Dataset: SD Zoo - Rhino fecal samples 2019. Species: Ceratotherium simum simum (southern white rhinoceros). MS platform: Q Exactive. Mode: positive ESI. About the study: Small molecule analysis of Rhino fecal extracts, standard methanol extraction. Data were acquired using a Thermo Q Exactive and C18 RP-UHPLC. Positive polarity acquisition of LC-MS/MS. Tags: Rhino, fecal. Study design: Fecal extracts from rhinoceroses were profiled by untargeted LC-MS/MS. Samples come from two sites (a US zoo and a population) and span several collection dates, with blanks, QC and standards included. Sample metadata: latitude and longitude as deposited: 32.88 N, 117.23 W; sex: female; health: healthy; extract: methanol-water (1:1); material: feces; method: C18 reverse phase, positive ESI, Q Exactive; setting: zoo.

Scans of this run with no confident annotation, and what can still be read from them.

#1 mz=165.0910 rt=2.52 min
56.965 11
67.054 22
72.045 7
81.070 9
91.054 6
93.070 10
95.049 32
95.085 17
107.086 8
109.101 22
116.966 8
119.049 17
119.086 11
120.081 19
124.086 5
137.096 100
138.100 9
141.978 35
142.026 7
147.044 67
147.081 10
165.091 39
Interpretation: Neutral losses: CO to 137.096, CH2O2 to 119.086, C2H6O to 119.049. By mass alone: 137.096 C9H13O+, 124.086 C6H10N3+, 120.081 C8H10N+, 119.086 C9H11+, 109.101 C8H13+, 107.086 C8H11+, 95.085 C7H11+, 95.049 C6H7O+, 93.070 C7H9+, 91.054 C7H7+, 81.070 C6H9+, 67.054 C5H7+. Commonly read as 120.081 (phenylalanine immonium), though other structures fit.

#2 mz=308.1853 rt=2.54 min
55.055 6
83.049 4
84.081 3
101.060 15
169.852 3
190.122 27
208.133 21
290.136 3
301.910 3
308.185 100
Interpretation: Ion formula probably C17H26NO4+. (p = 0.77).
Fragment ions: 55.055 C4H7+; 83.049 C5H7O+; 84.081 C5H10N+; 101.060 C5H9O2+; 190.122 C12H16NO+; 208.133 C12H18NO2+; 308.185 C17H26NO4+ (precursor)

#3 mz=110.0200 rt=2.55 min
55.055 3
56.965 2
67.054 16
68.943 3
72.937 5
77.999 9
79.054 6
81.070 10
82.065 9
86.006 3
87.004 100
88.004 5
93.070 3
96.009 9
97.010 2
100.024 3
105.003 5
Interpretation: Likely magnesium adduct ion: MgC2H4N3O+. A better scan would help confirm this. (p = 0.90)

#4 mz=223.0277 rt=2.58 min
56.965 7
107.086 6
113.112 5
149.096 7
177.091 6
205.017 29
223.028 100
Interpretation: Neutral losses: H2O to 205.017.

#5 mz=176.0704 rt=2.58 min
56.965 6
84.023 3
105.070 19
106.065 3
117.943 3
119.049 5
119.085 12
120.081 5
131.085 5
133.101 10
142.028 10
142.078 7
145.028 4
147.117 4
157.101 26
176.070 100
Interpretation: Ion formula C10H10NO2+; adduct and structure open. May be an in-source fragment.

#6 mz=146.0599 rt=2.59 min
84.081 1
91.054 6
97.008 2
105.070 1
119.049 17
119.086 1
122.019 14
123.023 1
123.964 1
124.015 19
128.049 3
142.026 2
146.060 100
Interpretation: Ion formula C9H8NO+; adduct and structure open.

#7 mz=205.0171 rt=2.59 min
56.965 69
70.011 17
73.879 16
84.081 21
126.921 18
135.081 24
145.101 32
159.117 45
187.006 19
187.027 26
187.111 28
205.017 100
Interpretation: Likely calcium adduct ion: CaC9H9O3+. A better scan would help confirm this. (p = 0.85)

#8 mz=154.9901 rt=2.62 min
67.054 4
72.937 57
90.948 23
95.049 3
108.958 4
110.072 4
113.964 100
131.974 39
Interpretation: Reads as inorganic or metal-containing ion. (p = 0.80)

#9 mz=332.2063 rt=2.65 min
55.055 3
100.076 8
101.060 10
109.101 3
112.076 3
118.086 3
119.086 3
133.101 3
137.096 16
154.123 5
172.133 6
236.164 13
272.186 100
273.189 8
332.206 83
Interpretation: Ion C16H30NO6+, likely [M+H]+ of C16H29NO6; structure open. (p = 0.79).
Fragment ions: 100.076 C5H10NO+; 101.060 C5H9O2+; 137.096 C9H13O+; 154.123 C9H16NO+; 172.133 C9H18NO2+; 236.164 C14H22NO2+; 272.186 C14H26NO4+; 332.206 C16H30NO6+ (precursor)

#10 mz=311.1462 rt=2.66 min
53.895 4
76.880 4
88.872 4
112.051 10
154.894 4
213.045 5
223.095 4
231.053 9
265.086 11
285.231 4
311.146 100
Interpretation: Ion formula probably C14H24NaO6+. A better scan would help confirm this.

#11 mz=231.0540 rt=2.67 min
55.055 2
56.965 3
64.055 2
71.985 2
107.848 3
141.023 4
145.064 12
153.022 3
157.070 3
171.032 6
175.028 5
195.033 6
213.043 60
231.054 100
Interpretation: Reads as metal adduct ion. (p = 0.95)

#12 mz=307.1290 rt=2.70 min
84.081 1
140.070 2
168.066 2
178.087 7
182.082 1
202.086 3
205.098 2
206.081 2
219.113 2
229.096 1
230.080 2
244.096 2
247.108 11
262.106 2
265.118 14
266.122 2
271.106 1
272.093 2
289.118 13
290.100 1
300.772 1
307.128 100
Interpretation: Ion C15H19N2O5+, likely [M+H]+ of C15H18N2O5; structure open. (p = 0.88).
Fragment ions: 84.081 C5H10N+; 140.070 C7H10NO2+; 168.066 C8H10NO3+; 178.087 C10H12NO2+; 182.082 C9H12NO3+; 202.086 C12H12NO2+; 205.098 C11H13N2O2+; 206.081 C11H12NO3+; 219.113 C12H15N2O2+; 229.096 C13H13N2O2+; 244.096 C14H14NO3+; 247.108 C13H15N2O3+; 265.118 C13H17N2O4+; 289.118 C15H17N2O4+; 307.128 C15H19N2O5+ (precursor)

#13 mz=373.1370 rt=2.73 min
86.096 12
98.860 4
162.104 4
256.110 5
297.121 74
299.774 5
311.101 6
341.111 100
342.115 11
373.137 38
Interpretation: Ion C17H22N2NaO6+, likely [M+Na]+ of C17H22N2O6; structure open. This ion alone may not settle the call. (p = 0.72).
Fragment ions: 86.096 C5H12N+; 297.121 C15H18N2NaO3+; 311.101 C15H16N2NaO4+; 341.111 C16H18N2NaO5+; 373.137 C17H22N2NaO6+ (precursor)

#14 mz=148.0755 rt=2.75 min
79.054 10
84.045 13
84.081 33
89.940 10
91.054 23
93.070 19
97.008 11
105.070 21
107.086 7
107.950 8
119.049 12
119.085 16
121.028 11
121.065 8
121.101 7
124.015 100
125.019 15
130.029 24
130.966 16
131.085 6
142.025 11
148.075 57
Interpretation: Ion formula probably C9H10NO+.

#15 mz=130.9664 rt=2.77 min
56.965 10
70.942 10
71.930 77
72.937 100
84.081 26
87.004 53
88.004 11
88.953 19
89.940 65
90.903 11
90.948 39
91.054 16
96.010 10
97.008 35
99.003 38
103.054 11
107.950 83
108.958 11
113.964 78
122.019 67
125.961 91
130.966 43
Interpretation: Likely iron adduct ion: FeC2H5NO2+. (p = 0.97)

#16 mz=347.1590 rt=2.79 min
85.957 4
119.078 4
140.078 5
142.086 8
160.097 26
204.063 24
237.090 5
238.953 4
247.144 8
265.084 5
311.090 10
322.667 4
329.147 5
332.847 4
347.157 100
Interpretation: By mass alone: 160.097 C7H14NO3+, 142.086 C7H12NO2+.

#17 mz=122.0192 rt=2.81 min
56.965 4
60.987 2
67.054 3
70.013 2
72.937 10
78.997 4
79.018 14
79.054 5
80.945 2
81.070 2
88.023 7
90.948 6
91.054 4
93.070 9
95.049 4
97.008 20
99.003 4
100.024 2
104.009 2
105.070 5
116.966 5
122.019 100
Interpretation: Neutral losses: H2O to 104.009.

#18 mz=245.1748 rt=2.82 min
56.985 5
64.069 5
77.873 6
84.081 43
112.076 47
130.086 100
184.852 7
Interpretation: By mass alone: 84.081 C5H10N+. Commonly read as 84.081 (lysine or pipecolate immonium), though other structures fit.

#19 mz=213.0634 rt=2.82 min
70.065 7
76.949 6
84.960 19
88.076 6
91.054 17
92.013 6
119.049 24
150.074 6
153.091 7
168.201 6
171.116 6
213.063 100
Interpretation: Ion formula C10H10N2NaO2+; adduct and structure open. This ion alone may not settle the call.

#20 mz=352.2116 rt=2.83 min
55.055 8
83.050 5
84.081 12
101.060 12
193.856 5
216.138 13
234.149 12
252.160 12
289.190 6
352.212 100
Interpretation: Ion formula probably C19H30NO5+. A better scan would help confirm this. (p = 0.69).
Fragment ions: 55.055 C4H7+; 83.050 C5H7O+; 84.081 C5H10N+; 101.060 C5H9O2+; 216.138 C14H18NO+; 234.149 C14H20NO2+; 252.160 C14H22NO3+; 352.212 C19H30NO5+ (precursor)

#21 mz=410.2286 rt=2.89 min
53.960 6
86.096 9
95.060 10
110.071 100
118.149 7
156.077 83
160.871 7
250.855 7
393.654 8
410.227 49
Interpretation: Ion formula probably C20H32N3O6+. (p = 0.60).
Fragment ions: 86.096 C5H12N+; 95.060 C5H7N2+; 110.071 C5H8N3+; 156.077 C6H10N3O2+; 410.227 C20H32N3O6+ (precursor)

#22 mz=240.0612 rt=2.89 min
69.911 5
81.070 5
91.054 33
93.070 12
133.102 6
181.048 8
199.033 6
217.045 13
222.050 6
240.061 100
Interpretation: Neutral losses: H2O to 222.050. By mass alone: 91.054 C7H7+. Commonly read as 91.054 (benzyl or tropylium), though other structures fit.
